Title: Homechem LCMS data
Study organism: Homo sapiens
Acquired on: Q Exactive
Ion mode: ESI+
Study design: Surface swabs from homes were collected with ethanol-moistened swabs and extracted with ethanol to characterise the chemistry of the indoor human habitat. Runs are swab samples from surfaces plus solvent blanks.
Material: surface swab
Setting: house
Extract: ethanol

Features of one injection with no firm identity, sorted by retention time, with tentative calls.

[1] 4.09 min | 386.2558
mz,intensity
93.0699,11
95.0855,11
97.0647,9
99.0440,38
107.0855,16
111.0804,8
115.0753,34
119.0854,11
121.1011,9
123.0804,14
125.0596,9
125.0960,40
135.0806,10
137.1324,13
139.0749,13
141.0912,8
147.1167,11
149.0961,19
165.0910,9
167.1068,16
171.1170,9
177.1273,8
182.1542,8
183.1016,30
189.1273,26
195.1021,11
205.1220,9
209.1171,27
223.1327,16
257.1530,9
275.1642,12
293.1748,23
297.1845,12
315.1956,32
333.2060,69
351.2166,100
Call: Best ion formula, uncertain: C20H36NO6+.
Annotated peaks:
93.0699 C7H9+
95.0855 C7H11+
97.0647 C6H9O+
99.0440 C5H7O2+
107.0855 C8H11+
111.0804 C7H11O+
115.0753 C6H11O2+
119.0854 C9H11+
121.1011 C9H13+
123.0804 C8H11O+
125.0596 C7H9O2+
125.0960 C8H13O+
135.0806 C9H11O+
137.1324 C10H17+
139.0749 C8H11O2+
141.0912 C8H13O2+
147.1167 C11H15+
149.0961 C10H13O+
165.0910 C10H13O2+
167.1068 C10H15O2+
171.1170 C13H15+
177.1273 C12H17O+
182.1542 C11H20NO+
183.1016 C10H15O3+
189.1273 C13H17O+
195.1021 C11H15O3+
205.1220 C13H17O2+
209.1171 C12H17O3+
223.1327 C13H19O3+
257.1530 C17H21O2+
275.1642 C17H23O3+
293.1748 C17H25O4+ (C3H11NO2 lost)
297.1845 C20H25O2+ (H11NO4 lost)
315.1956 C20H27O3+ (H9NO3 lost)
333.2060 C20H29O4+ (2 H2O + NH3 lost)
351.2166 C20H31O5+ (H2O + NH3 lost)

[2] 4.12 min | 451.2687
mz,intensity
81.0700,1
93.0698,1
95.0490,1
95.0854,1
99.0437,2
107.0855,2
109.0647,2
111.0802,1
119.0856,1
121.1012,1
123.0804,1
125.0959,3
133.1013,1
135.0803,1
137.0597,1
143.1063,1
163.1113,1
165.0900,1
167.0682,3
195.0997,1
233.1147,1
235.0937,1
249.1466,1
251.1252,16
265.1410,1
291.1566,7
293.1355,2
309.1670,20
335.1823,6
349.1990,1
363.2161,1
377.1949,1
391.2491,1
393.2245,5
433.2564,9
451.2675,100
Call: By mass alone: 135.0803 C9H11O+, 125.0959 C8H13O+, 123.0804 C8H11O+, 109.0647 C7H9O+, 107.0855 C8H11+, 95.0854 C7H11+, 95.0490 C6H7O+, 93.0698 C7H9+. No confident formula. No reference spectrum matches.

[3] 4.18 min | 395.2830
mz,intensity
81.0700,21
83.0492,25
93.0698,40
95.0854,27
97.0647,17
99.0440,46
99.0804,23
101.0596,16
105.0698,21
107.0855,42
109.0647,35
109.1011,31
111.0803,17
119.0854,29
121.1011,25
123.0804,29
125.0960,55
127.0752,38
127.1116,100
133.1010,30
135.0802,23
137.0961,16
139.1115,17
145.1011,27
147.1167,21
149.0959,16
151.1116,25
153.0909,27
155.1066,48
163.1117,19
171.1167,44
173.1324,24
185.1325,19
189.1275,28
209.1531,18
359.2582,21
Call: By mass alone: 173.1324 C13H17+, 171.1167 C13H15+, 163.1117 C11H15O+, 155.1066 C9H15O2+, 151.1116 C10H15O+, 149.0959 C10H13O+, 147.1167 C11H15+, 145.1011 C11H13+, 139.1115 C9H15O+, 137.0961 C9H13O+, 135.0802 C9H11O+, 133.1010 C10H13+, 127.1116 C8H15O+, 127.0752 C7H11O2+, 125.0960 C8H13O+, 123.0804 C8H11O+, 121.1011 C9H13+, 119.0854 C9H11+, 111.0803 C7H11O+, 109.1011 C8H13+, 109.0647 C7H9O+, 107.0855 C8H11+, 105.0698 C8H9+, 101.0596 C5H9O2+, 99.0804 C6H11O+, 99.0440 C5H7O2+, 97.0647 C6H9O+, 95.0854 C7H11+, 93.0698 C7H9+, 83.0492 C5H7O+, 81.0700 C6H9+. Ranked ion formulas (unconfirmed): C20H43O5S+, score 0.41. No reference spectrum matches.

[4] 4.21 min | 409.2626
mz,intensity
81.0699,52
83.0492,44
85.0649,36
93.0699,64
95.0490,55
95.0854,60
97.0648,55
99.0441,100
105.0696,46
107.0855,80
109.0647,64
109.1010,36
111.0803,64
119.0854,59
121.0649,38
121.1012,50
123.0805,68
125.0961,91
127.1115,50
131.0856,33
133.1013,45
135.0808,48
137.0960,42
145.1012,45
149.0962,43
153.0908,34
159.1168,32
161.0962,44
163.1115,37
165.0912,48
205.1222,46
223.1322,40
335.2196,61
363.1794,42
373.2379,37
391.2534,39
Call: Best ion formula, uncertain: C19H38NO8+. What was isolated is the M+1 isotope of that ion.

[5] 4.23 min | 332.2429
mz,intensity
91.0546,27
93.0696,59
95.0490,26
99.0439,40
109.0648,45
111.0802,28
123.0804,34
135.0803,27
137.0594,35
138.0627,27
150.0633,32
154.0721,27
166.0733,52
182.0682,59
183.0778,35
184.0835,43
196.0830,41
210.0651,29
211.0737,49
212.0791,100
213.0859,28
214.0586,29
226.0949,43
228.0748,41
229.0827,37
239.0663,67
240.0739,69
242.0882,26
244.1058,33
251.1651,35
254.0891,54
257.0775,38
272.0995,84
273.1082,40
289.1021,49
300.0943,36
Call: Best ion formula, uncertain: C17H34NO5+. This scan alone may not settle the call.

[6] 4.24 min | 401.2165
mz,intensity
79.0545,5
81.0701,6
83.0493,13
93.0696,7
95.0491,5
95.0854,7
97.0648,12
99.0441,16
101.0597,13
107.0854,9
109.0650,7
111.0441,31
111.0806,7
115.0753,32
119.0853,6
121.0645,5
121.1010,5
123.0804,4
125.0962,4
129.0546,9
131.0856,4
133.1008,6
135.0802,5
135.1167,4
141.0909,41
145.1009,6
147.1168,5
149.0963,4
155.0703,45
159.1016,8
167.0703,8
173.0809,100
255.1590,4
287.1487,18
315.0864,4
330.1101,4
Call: [M+H]+ of C20H32O8; a weak lead is (AA-BD)2 cylic, O=C1CCCCC(=O)OCCCCOC(=O)CCCCC(=O)OCCCCO1 or something close to it. This scan alone may not settle the call.
Annotated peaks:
79.0545 C6H7+
81.0701 C6H9+
83.0493 C5H7O+
93.0696 C7H9+
95.0491 C6H7O+
95.0854 C7H11+
97.0648 C6H9O+
99.0441 C5H7O2+
101.0597 C5H9O2+
107.0854 C8H11+
109.0650 C7H9O+
111.0441 C6H7O2+
111.0806 C7H11O+
115.0753 C6H11O2+
119.0853 C9H11+
121.0645 C8H9O+
121.1010 C9H13+
123.0804 C8H11O+
125.0962 C8H13O+
129.0546 C6H9O3+
131.0856 C10H11+
133.1008 C10H13+
135.0802 C9H11O+
135.1167 C10H15+
141.0909 C8H13O2+
145.1009 C11H13+
147.1168 C11H15+
149.0963 C10H13O+
155.0703 C8H11O3+
159.1016 C8H15O3+
167.0703 C9H11O3+
173.0809 C8H13O4+
255.1590 C14H23O4+
287.1487 C14H23O6+
Possible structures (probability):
(AA-BD)2 cylic, O=C1CCCCC(=O)OCCCCOC(=O)CCCCC(=O)OCCCCO1 as [M+H]+ (0.40)
(AA-BD)2 linear, O=C(O)CCCCC(=O)OCCCCOC(=O)CCCCC(=O)OCCCCO as [M+H-H2O]+ (0.03)
something else (0.57)

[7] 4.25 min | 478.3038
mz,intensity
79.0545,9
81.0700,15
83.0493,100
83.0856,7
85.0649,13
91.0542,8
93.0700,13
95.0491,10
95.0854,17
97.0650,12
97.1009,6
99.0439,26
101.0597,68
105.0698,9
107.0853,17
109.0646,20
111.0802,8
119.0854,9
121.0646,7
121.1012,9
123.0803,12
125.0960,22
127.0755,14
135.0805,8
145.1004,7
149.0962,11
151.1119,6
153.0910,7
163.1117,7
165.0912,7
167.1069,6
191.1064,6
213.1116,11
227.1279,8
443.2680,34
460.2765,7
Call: Best ion formula, uncertain: C23H44NO9+.
Annotated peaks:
79.0545 C6H7+
81.0700 C6H9+
83.0493 C5H7O+
83.0856 C6H11+
85.0649 C5H9O+
91.0542 C7H7+
93.0700 C7H9+
95.0491 C6H7O+
95.0854 C7H11+
97.0650 C6H9O+
97.1009 C7H13+
99.0439 C5H7O2+
101.0597 C5H9O2+
105.0698 C8H9+
107.0853 C8H11+
109.0646 C7H9O+
111.0802 C7H11O+
119.0854 C9H11+
121.0646 C8H9O+
121.1012 C9H13+
123.0803 C8H11O+
125.0960 C8H13O+
127.0755 C7H11O2+
135.0805 C9H11O+
145.1004 C11H13+
149.0962 C10H13O+
151.1119 C10H15O+
153.0910 C9H13O2+
163.1117 C11H15O+
165.0912 C10H13O2+
167.1069 C10H15O2+
191.1064 C12H15O2+
213.1116 C11H17O4+
227.1279 C12H19O4+

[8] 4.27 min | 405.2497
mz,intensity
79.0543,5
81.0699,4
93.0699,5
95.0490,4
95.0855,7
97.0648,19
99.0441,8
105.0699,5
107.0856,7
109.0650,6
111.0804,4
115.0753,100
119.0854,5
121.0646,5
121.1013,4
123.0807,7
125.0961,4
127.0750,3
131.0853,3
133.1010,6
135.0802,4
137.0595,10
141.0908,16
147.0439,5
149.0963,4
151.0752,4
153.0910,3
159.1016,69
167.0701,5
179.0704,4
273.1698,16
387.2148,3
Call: Best ion formula, uncertain: C20H37O8+.
Annotated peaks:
79.0543 C6H7+
81.0699 C6H9+
93.0699 C7H9+
95.0855 C7H11+
97.0648 C6H9O+
99.0441 C5H7O2+
105.0699 C8H9+
107.0856 C8H11+
109.0650 C7H9O+
111.0804 C7H11O+
115.0753 C6H11O2+
119.0854 C9H11+
121.0646 C8H9O+
123.0807 C8H11O+
133.1010 C10H13+
137.0595 C8H9O2+
141.0908 C8H13O2+
147.0439 C9H7O2+
159.1016 C8H15O3+
167.0701 C9H11O3+
273.1698 C14H25O5+
